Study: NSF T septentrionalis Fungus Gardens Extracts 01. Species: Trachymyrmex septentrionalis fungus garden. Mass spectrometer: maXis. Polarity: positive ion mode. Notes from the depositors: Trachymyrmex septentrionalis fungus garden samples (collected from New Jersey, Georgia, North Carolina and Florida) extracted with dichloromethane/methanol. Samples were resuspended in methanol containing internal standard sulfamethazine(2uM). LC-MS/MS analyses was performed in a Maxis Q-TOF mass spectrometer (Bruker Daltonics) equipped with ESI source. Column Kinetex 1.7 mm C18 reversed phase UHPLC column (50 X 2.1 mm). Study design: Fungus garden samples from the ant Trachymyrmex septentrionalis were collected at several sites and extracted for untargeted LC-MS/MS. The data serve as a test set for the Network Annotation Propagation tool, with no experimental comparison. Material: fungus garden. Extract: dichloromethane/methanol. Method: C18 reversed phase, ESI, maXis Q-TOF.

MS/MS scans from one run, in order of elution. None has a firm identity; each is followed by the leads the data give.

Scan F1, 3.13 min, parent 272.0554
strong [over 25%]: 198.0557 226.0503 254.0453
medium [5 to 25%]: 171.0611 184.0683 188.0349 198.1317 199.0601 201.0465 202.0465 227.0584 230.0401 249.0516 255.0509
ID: Ion C14H10NO5+, likely [M+H]+ of C14H9NO5; structure open. (p = 0.80).
Assigned peaks: 188.0349: C10H6NO3+ (C4H4O2 lost); 198.0557: C12H8NO2+ (C2H2O3 lost); 226.0503: C13H8NO3+ (CH2O2 lost); 254.0453: C14H8NO4+ (H2O lost)

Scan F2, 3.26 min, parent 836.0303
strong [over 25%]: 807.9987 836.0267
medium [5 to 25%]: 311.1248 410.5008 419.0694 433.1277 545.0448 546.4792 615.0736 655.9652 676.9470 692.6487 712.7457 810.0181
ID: Precursor loses C2H4 to 807.9987, C6H12O6 to 655.9652. No confident formula. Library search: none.

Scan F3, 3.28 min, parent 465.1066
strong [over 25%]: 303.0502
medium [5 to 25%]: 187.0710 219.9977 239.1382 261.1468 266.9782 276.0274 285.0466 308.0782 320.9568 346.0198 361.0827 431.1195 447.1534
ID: Precursor loses H2S to 431.1195. Ranked ion formulas (unconfirmed): C19H21N4O8S+, score 0.27. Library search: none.

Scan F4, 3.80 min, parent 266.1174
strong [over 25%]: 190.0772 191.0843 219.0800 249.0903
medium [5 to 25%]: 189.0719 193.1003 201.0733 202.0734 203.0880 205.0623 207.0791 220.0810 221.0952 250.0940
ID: Ion formula probably C17H16NO2+. The call may need more than this one scan. (p = 0.76).
Assigned peaks: 190.0772: C15H10+•; 193.1003: C15H13+ (C2H3NO2 lost); 219.0800: C16H11O+ (CH5NO lost); 221.0952: C16H13O+ (CH3NO lost); 249.0903: C17H13O2+ (NH3 lost)

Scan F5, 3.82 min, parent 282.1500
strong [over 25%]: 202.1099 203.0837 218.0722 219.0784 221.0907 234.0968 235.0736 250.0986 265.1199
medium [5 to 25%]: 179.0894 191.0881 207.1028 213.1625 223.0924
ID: Ion formula probably C18H20NO2+. This scan alone may not settle the call. Much of the strong signal is not assigned to this ion.

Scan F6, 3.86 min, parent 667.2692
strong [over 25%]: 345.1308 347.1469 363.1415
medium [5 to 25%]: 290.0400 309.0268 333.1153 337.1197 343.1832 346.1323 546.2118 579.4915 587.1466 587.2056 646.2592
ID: Ion formula probably C34H44NaO12+. This scan alone may not settle the call. (p = 0.67).
Assigned peaks: 290.0400: C12H11NaO7+•; 333.1153: C12H22NaO9+; 337.1197: C22H18NaO2+; 345.1308: C17H22NaO6+; 347.1469: C17H24NaO6+; 363.1415: C17H24NaO7+

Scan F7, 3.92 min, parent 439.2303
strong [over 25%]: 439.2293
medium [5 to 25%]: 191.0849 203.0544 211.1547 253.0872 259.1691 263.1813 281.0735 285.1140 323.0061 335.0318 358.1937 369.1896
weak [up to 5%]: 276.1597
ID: Ion formula probably C21H36NaO8+. This scan alone may not settle the call.

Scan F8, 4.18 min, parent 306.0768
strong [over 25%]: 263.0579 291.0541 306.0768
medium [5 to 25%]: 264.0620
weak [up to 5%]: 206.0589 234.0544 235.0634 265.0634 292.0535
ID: Ranked ion formulas (unconfirmed): C15H13FNO5+, score 0.29. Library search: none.

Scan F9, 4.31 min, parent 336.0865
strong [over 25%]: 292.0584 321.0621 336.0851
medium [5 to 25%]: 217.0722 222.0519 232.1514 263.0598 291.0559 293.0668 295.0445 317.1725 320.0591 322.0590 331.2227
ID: Ion formula probably C19H14NO5+. (p = 0.83).
Assigned peaks: 222.0519: C11H10O5+•; 293.0668: C17H11NO4+•; 321.0621: C18H11NO5+•; 336.0851: C19H14NO5+ (precursor)

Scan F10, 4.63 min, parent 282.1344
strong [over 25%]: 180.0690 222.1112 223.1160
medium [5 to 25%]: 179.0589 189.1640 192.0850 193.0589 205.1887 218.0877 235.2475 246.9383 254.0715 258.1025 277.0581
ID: Ion formula probably C14H20NO5+. This scan alone may not settle the call. Much of the strong signal is not assigned to this ion.

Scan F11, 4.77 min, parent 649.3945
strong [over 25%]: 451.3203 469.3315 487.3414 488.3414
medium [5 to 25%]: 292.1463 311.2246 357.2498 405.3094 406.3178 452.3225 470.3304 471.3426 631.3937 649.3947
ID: Ion C36H57O10+, likely [M+H]+ of C36H56O10; structure open. (p = 0.82).
Assigned peaks: 451.3203: C30H43O3+; 469.3315: C30H45O4+; 487.3414: C30H47O5+; 649.3947: C36H57O10+ (precursor)

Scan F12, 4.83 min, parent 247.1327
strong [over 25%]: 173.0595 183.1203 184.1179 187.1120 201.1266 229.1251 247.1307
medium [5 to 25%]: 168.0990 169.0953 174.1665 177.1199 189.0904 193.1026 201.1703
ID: Precursor loses CH2O2 to 201.1266, C2H4O2 to 187.1120. No confident formula. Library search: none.

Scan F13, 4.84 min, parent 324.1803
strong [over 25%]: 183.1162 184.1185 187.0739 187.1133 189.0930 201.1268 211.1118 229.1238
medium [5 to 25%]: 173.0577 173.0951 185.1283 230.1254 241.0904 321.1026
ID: Ion formula C17H26NO5+; adduct and structure open. This scan alone may not settle the call.

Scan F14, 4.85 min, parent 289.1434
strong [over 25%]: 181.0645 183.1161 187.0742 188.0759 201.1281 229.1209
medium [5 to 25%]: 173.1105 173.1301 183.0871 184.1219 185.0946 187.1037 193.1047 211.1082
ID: Ion C17H21O4+, likely [M+H]+ of C17H20O4; structure open.

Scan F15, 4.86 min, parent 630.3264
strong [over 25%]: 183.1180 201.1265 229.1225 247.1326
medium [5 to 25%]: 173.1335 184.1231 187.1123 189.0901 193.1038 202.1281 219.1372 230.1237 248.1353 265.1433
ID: Ion C34H48NO10+, likely [M+NH4]+ of C34H44O10; structure open. (p = 0.74).
Assigned peaks: 187.1123: C13H15O+; 189.0901: C12H13O2+; 201.1265: C14H17O+; 219.1372: C14H19O2+; 229.1225: C15H17O2+; 247.1326: C15H19O3+; 265.1433: C15H21O4+

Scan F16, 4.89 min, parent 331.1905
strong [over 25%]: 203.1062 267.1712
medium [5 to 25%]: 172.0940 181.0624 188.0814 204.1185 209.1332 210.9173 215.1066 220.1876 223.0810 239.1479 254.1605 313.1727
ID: Ion C20H27O4+, likely [M+H]+ of C20H26O4; structure open. Much of the strong signal is not assigned to this ion.

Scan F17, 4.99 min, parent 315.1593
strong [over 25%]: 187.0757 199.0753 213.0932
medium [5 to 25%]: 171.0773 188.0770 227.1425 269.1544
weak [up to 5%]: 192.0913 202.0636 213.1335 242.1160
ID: Ion C19H23O4+, likely [M+H]+ of C19H22O4; structure open. This scan alone may not settle the call. (p = 0.77).
Assigned peaks: 187.0757: C12H11O2+; 199.0753: C13H11O2+; 227.1425: C16H19O+ (C3H4O3 lost); 269.1544: C18H21O2+ (CH2O2 lost)

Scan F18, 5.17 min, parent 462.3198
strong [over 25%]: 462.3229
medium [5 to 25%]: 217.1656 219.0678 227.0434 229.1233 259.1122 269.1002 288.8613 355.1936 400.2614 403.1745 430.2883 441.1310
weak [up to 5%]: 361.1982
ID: Ion formula probably C27H44NO5+. This scan alone may not settle the call.

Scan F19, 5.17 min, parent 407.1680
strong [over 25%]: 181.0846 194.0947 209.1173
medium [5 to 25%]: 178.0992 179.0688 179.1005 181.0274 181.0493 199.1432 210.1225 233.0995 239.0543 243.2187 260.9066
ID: Ion formula probably C21H27O8+. Another ion of the same compound would help confirm this.

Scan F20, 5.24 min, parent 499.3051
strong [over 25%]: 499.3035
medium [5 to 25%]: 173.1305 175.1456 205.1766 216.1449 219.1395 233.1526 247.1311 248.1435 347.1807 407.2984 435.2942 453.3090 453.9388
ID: Ion formula C30H43O6+; adduct and structure open. This scan alone may not settle the call.

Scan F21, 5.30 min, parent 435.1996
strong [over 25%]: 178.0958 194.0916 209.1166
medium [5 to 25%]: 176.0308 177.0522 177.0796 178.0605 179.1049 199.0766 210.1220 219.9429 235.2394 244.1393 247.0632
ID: Ion formula probably C23H31O8+. This scan alone may not settle the call.

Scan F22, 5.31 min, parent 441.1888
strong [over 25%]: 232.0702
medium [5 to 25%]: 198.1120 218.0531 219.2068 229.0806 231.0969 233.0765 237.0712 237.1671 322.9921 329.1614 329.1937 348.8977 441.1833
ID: Ion formula probably C23H30NaO7+. This scan alone may not settle the call. (p = 0.82).
Assigned peaks: 232.0702: C11H13NaO4+•; 441.1833: C23H30NaO7+ (precursor)
Candidates for C23H30O7 [M+Na]+, with the chance of each: COc1cc(CC(C)Oc2c(OC)cc(C=CCO)cc2OC)cc(OC)c1OC 14%; none of these 86%

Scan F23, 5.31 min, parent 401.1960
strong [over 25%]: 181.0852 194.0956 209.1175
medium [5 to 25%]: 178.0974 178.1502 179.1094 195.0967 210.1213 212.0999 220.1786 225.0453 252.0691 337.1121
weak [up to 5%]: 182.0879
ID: Ion C23H29O6+, likely [M+H]+ of C23H28O6; structure open. This scan alone may not settle the call. (p = 0.78).
Assigned peaks: 181.0852: C10H13O3+; 209.1175: C12H17O3+

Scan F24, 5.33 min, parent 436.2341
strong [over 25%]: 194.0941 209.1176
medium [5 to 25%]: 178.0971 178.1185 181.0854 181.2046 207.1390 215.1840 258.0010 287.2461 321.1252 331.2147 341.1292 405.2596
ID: Ion formula probably C23H34NO7+. (p = 0.58).
Assigned peaks: 181.0854: C10H13O3+; 194.0941: C11H14O3+•; 209.1176: C12H17O3+; 331.2147: C20H29NO3+•

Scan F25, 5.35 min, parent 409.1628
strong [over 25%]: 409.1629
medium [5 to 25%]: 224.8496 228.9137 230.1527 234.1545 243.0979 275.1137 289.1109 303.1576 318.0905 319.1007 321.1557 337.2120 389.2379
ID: Ion formula probably C22H26NaO6+. This scan alone may not settle the call.

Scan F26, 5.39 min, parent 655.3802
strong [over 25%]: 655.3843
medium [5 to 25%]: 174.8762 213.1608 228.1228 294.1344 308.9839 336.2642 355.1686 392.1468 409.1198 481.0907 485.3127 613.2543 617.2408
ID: Ion formula C36H56NaO9+; adduct and structure open. This scan alone may not settle the call.

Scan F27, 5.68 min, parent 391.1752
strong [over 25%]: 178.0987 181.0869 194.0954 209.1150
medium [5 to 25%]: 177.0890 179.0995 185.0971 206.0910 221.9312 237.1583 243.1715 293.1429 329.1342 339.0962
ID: Ion formula probably C21H27O7+. This scan alone may not settle the call. Much of the strong signal is not assigned to this ion.

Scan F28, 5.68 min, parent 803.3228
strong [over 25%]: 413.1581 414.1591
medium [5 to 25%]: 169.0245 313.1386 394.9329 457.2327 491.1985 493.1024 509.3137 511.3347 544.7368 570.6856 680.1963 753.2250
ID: Ion C42H52NaO14+, likely [2M+Na]+ of C21H26O7; structure open. Another ion of the same compound would help confirm this. (p = 0.71).
Assigned peaks: 457.2327: C28H34NaO4+

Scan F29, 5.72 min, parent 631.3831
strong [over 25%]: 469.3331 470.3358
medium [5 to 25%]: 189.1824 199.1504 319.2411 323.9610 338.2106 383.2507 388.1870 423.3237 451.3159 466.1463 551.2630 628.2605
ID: Ion formula probably C36H55O9+.
